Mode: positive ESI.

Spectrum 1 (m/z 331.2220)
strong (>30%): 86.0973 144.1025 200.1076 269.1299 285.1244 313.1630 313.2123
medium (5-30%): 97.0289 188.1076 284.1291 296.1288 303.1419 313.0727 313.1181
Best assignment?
Neutral losses: H2O to 313.2123. Low-mass fragments fit 144.1025 C7H14NO2+, 97.0289 C5H5O2+, 86.0973 C5H12N+. RT 9.7 min.

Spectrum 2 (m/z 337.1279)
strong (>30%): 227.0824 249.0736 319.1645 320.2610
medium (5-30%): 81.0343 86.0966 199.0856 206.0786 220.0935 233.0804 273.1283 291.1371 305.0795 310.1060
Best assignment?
Low-mass fragments fit 86.0966 C5H12N+, 81.0343 C5H5O+. RT 9.7 min.

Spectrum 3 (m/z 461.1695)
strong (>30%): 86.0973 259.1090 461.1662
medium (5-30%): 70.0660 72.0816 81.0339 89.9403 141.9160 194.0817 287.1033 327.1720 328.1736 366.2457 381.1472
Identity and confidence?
Low-mass fragments fit 86.0973 C5H12N+, 81.0339 C5H5O+, 72.0816 C4H10N+, 70.0660 C4H8N+. Tentative formulas, best first: C18H29N4O8S+ (75% of fragment height). RT 9.7 min.

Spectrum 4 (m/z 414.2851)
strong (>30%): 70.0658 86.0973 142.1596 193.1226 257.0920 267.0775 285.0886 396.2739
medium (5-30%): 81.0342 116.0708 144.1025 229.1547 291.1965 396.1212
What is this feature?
Tentative composition C22H40NO6+. Confidence 0.81. RT 9.7 min.
Assigned peaks: 70.0658 C4H8N+; 81.0342 C5H5O+; 86.0973 C5H12N+; 116.0708 C5H10NO2+; 142.1596 C9H20N+; 144.1025 C7H14NO2+; 193.1226 C12H17O2+

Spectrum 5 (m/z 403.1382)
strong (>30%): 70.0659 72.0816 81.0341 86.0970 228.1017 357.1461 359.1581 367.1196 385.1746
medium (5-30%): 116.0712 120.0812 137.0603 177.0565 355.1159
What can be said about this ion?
Neutral losses: 2 H2O to 367.1196. Low-mass fragments fit 120.0812 C8H10N+, 116.0712 C5H10NO2+, 86.0970 C5H12N+, 81.0341 C5H5O+, 72.0816 C4H10N+, 70.0659 C4H8N+. RT 9.7 min.

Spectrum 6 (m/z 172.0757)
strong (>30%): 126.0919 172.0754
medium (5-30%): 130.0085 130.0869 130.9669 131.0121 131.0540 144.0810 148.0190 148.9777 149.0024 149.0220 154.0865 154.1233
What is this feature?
Tentative composition C11H10NO+. The call may need more than this one scan. RT 9.7 min.

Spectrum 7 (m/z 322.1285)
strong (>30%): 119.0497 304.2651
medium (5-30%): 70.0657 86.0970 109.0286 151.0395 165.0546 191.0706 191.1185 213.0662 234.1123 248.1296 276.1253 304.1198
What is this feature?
C16H20NO6+; most likely C16H19NO6 as [M+H]+. No structure assigned. Confidence 0.88. RT 9.7 min.
Assigned peaks: 70.0657 C4H8N+; 86.0970 C5H12N+; 109.0286 C6H5O2+; 119.0497 C8H7O+; 151.0395 C8H7O3+; 165.0546 C9H9O3+; 191.0706 C11H11O3+; 248.1296 C14H18NO3+ loss of C2H2O3; 276.1253 C15H18NO4+ loss of CH2O2; 304.1198 C16H18NO5+ loss of H2O

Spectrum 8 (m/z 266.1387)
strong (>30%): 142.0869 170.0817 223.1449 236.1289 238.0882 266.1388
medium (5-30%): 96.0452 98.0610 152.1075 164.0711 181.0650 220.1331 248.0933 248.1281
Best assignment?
Ion formula C14H20NO4+; adduct and structure open. Confidence 1.00. RT 9.7 min.
Assigned peaks: 96.0452 C5H6NO+; 98.0610 C5H8NO+; 142.0869 C7H12NO2+; 152.1075 C9H14NO+; 164.0711 C9H10NO2+; 170.0817 C8H12NO3+ loss of C6H8O; 181.0650 C13H9O+ loss of CH11NO3; 236.1289 C13H18NO3+ loss of CH2O; 266.1388 C14H20NO4+ (precursor)

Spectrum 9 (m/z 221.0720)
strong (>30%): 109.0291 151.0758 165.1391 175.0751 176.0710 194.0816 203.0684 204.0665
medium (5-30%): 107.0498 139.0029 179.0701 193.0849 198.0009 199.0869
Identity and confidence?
Low-mass fragments fit 107.0498 C7H7O+. RT 9.7 min.

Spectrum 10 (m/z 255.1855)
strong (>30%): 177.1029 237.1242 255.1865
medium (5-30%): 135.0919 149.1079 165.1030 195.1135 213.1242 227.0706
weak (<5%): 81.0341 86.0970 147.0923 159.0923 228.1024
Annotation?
Low-mass fragments fit 159.0923 C10H11N2+, 149.1079 C9H13N2+, 147.0923 C9H11N2+, 135.0919 C8H11N2+, 86.0970 C5H12N+. RT 9.7 min.

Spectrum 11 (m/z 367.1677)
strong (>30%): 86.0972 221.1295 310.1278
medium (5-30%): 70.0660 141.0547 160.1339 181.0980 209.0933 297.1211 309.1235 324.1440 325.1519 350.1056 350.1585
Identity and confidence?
Low-mass fragments fit 160.1339 C8H18NO2+, 86.0972 C5H12N+, 70.0660 C4H8N+. RT 9.7 min.

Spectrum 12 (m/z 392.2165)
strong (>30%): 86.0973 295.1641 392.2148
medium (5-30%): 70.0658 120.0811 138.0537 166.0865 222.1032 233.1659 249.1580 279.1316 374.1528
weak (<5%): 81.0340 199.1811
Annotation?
Low-mass fragments fit 120.0811 C8H10N+, 86.0973 C5H12N+, 81.0340 C5H5O+, 70.0658 C4H8N+. RT 9.7 min.

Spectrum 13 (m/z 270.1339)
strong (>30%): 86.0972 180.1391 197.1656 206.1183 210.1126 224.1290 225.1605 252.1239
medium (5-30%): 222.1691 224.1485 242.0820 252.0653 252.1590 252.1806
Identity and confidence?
Neutral losses: H2O to 252.1239, CH2O2 to 224.1290, CH2O2 + H2O to 206.1183. Low-mass fragments fit 86.0972 C5H12N+. RT 9.7 min.

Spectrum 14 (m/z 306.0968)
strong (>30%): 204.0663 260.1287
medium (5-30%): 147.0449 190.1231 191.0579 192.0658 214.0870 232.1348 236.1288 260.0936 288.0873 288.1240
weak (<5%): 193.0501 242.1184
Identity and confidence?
Ion formula C15H16NO6+; adduct and structure open. Much of the strong signal is not assigned to this ion. RT 9.7 min.

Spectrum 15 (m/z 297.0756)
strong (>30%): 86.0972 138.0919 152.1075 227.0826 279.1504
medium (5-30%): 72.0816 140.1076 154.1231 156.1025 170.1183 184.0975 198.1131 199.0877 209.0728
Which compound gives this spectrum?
Low-mass fragments fit 156.1025 C8H14NO2+, 152.1075 C9H14NO+, 140.1076 C8H14NO+, 138.0919 C8H12NO+, 86.0972 C5H12N+, 72.0816 C4H10N+. RT 9.7 min.

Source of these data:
Source given for the study: cereal vinegar sediment (food)
MS platform: Q Exactive HF-X
Preparation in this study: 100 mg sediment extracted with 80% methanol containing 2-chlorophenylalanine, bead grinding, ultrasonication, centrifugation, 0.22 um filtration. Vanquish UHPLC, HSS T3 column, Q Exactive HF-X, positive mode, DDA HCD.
This injection: method: positive mode, HSS T3, Q Exactive HF-X; material: cereal vinegar sediment; extract: 80% methanol
Data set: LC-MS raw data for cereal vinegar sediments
